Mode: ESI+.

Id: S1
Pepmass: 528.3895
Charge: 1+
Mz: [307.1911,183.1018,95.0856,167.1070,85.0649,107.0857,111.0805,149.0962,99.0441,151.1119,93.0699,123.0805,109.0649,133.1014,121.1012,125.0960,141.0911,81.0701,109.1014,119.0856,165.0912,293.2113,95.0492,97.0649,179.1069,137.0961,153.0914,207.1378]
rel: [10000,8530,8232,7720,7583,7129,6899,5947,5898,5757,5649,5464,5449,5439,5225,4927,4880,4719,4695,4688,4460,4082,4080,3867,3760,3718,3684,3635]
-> Ion C29H54NO7+, likely [M+NH4]+ of C29H50O7; structure open. (p = 0.84). Retention time: 650 s.
Assigned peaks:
  293.2113 C18H29O3+
  207.1378 C13H19O2+
  183.1018 C10H15O3+
  179.1069 C11H15O2+
  167.1070 C10H15O2+
  151.1119 C10H15O+
  141.0911 C8H13O2+
  137.0961 C9H13O+
  125.0960 C8H13O+
  119.0856 C9H11+
  111.0805 C7H11O+
  109.1014 C8H13+
  109.0649 C7H9O+
  107.0857 C8H11+
  99.0441 C5H7O2+
  97.0649 C6H9O+
  95.0856 C7H11+
  95.0492 C6H7O+
  93.0699 C7H9+
  85.0649 C5H9O+
  81.0701 C6H9+

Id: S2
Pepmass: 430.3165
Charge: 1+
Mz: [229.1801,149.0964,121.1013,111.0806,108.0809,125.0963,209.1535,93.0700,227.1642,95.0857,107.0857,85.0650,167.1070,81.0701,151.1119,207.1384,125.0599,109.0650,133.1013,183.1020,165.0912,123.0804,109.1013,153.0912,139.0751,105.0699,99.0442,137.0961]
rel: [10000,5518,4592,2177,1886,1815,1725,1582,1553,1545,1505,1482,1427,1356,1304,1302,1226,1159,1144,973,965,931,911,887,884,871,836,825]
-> Ion C23H44NO6+, likely [M+NH4]+ of C23H40O6; structure open. (p = 0.81). Retention time: 648 s.
Assigned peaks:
  229.1801 C13H25O3+
  227.1642 C13H23O3+
  209.1535 C13H21O2+
  207.1384 C13H19O2+
  183.1020 C10H15O3+
  167.1070 C10H15O2+
  151.1119 C10H15O+
  137.0961 C9H13O+
  125.0963 C8H13O+
  111.0806 C7H11O+
  109.1013 C8H13+
  109.0650 C7H9O+
  107.0857 C8H11+
  105.0699 C8H9+
  99.0442 C5H7O2+
  95.0857 C7H11+
  93.0700 C7H9+
  85.0650 C5H9O+
  81.0701 C6H9+

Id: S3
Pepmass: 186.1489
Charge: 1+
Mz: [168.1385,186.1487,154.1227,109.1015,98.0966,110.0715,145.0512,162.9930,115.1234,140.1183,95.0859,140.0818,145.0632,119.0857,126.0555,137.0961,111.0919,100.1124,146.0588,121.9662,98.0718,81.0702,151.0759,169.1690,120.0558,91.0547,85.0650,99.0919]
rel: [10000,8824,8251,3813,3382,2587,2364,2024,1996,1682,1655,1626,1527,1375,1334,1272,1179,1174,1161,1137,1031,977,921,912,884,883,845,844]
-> Ion C10H20NO2+, likely [M+H]+ of C10H19NO2; structure open. (p = 0.78). Retention time: 701 s.
Assigned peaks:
  186.1487 precursor
  168.1385 C10H18NO+ (H2O lost)
  154.1227 C9H16NO+ (CH4O lost)
  137.0961 C9H13O+ (CH7NO lost)
  119.0857 C9H11+ (CH9NO2 lost)
  109.1015 C8H13+ (C2H7NO2 lost)
  100.1124 C6H14N+ (C4H6O2 lost)
  98.0966 C6H12N+ (C4H8O2 lost)
  95.0859 C7H11+ (C3H9NO2 lost)
  91.0547 C7H7+ (C3H13NO2 lost)
  85.0650 C5H9O+
  81.0702 C6H9+

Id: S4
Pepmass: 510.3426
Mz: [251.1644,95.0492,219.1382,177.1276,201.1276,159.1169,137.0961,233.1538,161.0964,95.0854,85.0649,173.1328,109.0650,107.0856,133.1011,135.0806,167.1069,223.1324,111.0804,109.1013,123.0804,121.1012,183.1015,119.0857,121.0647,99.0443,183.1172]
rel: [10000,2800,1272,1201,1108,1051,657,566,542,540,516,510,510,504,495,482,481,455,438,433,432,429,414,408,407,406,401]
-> Ion C28H48NO7+, likely [M+NH4]+ of C28H44O7; structure open. (p = 0.89). Retention time: 649 s.
Assigned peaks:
  251.1644 C15H23O3+
  233.1538 C15H21O2+
  223.1324 C13H19O3+
  219.1382 C14H19O2+
  201.1276 C14H17O+
  183.1172 C14H15+
  183.1015 C10H15O3+
  177.1276 C12H17O+
  173.1328 C13H17+
  167.1069 C10H15O2+
  161.0964 C11H13O+
  159.1169 C12H15+
  137.0961 C9H13O+
  121.0647 C8H9O+
  119.0857 C9H11+
  111.0804 C7H11O+
  109.1013 C8H13+
  109.0650 C7H9O+
  107.0856 C8H11+
  99.0443 C5H7O2+
  95.0854 C7H11+
  95.0492 C6H7O+
  85.0649 C5H9O+

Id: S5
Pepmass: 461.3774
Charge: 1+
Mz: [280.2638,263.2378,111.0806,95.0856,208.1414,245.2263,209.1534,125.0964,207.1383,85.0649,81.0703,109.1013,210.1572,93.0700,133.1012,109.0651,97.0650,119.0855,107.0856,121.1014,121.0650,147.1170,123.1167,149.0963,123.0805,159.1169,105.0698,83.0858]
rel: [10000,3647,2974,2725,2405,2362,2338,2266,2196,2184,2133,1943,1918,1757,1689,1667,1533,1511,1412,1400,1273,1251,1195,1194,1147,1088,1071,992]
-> By mass alone: 159.1169 C12H15+, 147.1170 C11H15+, 125.0964 C8H13O+, 123.1167 C9H15+, 121.0650 C8H9O+, 119.0855 C9H11+, 111.0806 C7H11O+, 109.1013 C8H13+, 109.0651 C7H9O+, 107.0856 C8H11+, 105.0698 C8H9+, 97.0650 C6H9O+, 95.0856 C7H11+, 93.0700 C7H9+, 85.0649 C5H9O+, 83.0858 C6H11+, 81.0703 C6H9+. Retention time: 650 s.

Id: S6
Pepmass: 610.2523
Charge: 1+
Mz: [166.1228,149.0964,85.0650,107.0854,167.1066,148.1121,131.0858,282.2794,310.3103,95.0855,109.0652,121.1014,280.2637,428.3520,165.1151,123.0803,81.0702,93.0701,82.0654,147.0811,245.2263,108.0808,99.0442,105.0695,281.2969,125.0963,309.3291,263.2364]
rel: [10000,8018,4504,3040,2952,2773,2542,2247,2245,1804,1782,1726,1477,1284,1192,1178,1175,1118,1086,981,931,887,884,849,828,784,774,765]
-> By mass alone: 166.1228 C10H16NO+, 148.1121 C10H14N+, 131.0858 C10H11+, 125.0963 C8H13O+, 109.0652 C7H9O+, 108.0808 C7H10N+, 107.0854 C8H11+, 105.0695 C8H9+, 99.0442 C5H7O2+, 95.0855 C7H11+, 93.0701 C7H9+, 85.0650 C5H9O+, 82.0654 C5H8N+, 81.0702 C6H9+. Retention time: 684 s.

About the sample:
Source given for the study: environmental samples
Instrument: Q Exactive
Preparation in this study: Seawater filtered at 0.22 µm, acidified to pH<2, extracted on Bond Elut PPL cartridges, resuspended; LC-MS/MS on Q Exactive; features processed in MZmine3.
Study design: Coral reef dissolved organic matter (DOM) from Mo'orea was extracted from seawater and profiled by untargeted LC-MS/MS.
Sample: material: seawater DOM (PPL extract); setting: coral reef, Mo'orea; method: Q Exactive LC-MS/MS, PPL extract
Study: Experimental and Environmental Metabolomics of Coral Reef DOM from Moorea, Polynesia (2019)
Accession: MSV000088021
